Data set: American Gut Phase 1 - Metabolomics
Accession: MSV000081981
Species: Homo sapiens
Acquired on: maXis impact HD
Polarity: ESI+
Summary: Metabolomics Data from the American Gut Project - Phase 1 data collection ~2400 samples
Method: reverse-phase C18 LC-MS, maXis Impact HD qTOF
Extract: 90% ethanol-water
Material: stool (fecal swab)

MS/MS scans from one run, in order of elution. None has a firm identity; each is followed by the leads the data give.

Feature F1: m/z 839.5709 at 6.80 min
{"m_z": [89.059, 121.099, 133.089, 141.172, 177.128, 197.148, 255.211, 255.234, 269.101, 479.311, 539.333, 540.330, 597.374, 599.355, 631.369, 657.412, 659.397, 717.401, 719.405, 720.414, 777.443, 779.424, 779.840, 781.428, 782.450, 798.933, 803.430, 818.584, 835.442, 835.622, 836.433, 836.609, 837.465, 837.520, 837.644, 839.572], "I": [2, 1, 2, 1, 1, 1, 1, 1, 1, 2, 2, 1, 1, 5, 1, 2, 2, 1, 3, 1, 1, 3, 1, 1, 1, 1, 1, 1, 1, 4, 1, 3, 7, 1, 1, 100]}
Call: Tentative composition C41H84NaO15+. Another ion of the same compound would help confirm this.

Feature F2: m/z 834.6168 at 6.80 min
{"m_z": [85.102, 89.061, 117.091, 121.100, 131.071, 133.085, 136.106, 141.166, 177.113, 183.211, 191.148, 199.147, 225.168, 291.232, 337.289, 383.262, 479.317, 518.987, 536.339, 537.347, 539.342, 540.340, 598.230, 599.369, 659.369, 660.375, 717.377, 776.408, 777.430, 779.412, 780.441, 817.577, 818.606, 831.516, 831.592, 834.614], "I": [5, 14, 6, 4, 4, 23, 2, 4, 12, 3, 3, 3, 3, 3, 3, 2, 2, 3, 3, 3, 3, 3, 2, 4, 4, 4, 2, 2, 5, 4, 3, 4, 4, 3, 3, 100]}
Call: Tentative composition C41H88NO15+. This scan alone may not settle the call.

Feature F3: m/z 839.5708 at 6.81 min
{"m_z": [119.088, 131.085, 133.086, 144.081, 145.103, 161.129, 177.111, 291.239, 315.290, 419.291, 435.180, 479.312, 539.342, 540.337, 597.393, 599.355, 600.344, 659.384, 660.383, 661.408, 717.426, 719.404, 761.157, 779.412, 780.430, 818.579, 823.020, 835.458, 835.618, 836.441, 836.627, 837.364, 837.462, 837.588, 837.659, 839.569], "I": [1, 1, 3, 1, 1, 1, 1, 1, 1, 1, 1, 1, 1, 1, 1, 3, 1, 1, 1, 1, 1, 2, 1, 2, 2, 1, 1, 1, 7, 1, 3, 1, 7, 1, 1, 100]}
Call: Tentative composition C41H84NaO15+. Another ion of the same compound would help confirm this.
